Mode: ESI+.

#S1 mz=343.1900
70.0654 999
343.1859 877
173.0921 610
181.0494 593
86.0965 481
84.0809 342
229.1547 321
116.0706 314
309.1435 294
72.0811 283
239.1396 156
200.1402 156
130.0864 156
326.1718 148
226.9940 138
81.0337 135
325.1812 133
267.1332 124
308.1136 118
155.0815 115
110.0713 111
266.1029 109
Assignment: Ion formula probably C17H23N6O2+. The call may need more than this one scan. (p = 0.61). Elutes at 67 s.
Fragment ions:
343.1859 C17H23N6O2+ precursor
309.1435 C16H17N6O+
267.1332 C14H15N6+
266.1029 C14H12N5O+
200.1402 C9H18N3O2+
155.0815 C7H11N2O2+
130.0864 C6H12NO2+
116.0706 C5H10NO2+
110.0713 C5H8N3+
86.0965 C5H12N+
84.0809 C5H10N+
81.0337 C5H5O+
72.0811 C4H10N+
70.0654 C4H8N+
Structure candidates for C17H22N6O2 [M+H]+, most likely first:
NC(N)=NCCCC1NC(=O)C(Cc2c[nH]c3ccccc23)NC1=O (0.27)
not listed (0.73)

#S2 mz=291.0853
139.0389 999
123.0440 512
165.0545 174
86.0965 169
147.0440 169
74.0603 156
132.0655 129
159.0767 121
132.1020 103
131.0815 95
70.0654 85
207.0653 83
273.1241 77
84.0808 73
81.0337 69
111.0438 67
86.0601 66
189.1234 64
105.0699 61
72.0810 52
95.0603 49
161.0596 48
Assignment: By mass alone: 132.0655 C5H10NO3+, 105.0699 C8H9+, 86.0965 C5H12N+, 86.0601 C4H8NO+, 84.0808 C5H10N+, 74.0603 C3H8NO+, 72.0810 C4H10N+, 70.0654 C4H8N+. No formula scored well. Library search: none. Elutes at 68 s.

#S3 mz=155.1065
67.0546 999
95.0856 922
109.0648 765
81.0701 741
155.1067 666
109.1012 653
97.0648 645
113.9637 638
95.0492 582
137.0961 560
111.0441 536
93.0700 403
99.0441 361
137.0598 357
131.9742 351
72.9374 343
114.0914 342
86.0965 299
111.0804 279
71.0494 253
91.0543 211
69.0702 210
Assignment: Losses from the precursor: H2O to 137.0961, CH2O2 to 109.1012, C2H6O to 109.0648, C2H4O2 to 95.0856. By mass alone: 109.1012 C8H13+, 95.0856 C7H11+, 93.0700 C7H9+, 86.0965 C5H12N+, 81.0701 C6H9+, 69.0702 C5H9+, 67.0546 C5H7+. No formula scored well. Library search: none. Elutes at 68 s.

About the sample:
Source: Homo sapiens
Instrument: Q Exactive
Study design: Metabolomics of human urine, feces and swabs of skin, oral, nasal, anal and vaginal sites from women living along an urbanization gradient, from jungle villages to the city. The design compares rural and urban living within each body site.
Run details: method: C18 positive ESI, Q Exactive; material: feces; extract: ethanol-water (9:1); clinical group: healthy
Study: Amerindians UrbanizationGradient
